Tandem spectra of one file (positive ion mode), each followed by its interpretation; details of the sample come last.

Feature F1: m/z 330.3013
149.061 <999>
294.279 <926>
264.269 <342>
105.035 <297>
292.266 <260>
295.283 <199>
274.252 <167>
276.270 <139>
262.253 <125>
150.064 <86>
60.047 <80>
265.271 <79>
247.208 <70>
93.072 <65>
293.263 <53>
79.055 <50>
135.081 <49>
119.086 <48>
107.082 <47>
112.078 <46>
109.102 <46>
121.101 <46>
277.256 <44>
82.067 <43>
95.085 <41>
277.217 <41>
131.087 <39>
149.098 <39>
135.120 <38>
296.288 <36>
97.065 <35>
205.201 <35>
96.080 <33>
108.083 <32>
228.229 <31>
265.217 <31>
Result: Ion formula probably C19H40NO3+. tR 5.8 min.

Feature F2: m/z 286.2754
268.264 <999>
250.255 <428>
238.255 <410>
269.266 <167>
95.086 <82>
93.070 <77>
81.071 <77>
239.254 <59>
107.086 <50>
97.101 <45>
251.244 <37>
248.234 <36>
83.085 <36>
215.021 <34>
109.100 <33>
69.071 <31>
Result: Likely formula C17H35NO2 ([M+H]+, ion C17H36NO2+). Class: Organooxygen compounds. This scan alone may not settle the call. Estimated probability 0.90. tR 5.9 min.
Peaks:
- 268.264: C17H34NO+ (loss of H2O)
- 250.255: C17H32N+ (loss of 2 H2O)
- 238.255: C16H32N+ (loss of CH4O2)
- 107.086: C8H11+ (loss of C9H25NO2)
- 97.101: C7H13+ (loss of C10H23NO2)
- 95.086: C7H11+ (loss of C10H25NO2)
- 93.070: C7H9+ (loss of C10H27NO2)
- 81.071: C6H9+

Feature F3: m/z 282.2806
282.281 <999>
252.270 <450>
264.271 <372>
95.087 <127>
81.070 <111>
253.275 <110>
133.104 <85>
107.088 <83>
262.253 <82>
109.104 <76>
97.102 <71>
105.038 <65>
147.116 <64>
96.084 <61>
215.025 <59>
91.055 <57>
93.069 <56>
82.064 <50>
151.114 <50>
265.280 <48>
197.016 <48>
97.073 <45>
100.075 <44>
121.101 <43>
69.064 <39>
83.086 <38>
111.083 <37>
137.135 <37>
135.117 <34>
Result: The ion is C18H36NO+. This scan alone may not settle the call. Estimated probability 0.94. tR 6.2 min.
Peaks:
- 282.281: precursor
- 264.271: C18H34N+ (loss of H2O)
- 252.270: C17H34N+ (loss of CH2O)
- 147.116: C11H15+ (loss of C7H21NO)
- 137.135: C10H17+ (loss of C8H19NO)
- 135.117: C10H15+ (loss of C8H21NO)
- 133.104: C10H13+ (loss of C8H23NO)
- 121.101: C9H13+ (loss of C9H23NO)
- 100.075: C5H10NO+ (loss of C13H26)
- 97.102: C7H13+ (loss of C11H23NO)
- 95.087: C7H11+ (loss of C11H25NO)
- 93.069: C7H9+ (loss of C11H27NO)
- 91.055: C7H7+ (loss of C11H29NO)
- 83.086: C6H11+ (loss of C12H25NO)
- 82.064: C5H8N+
- 81.070: C6H9+

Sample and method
Organism or sample type: Homo sapiens
MS platform: maXis
Preparation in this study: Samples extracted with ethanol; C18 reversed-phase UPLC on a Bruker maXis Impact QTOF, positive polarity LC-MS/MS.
Clinical group: healthy late preterm infant
Material: skin swab
Method: C18 RP-UPLC maXis Impact positive mode
Tags: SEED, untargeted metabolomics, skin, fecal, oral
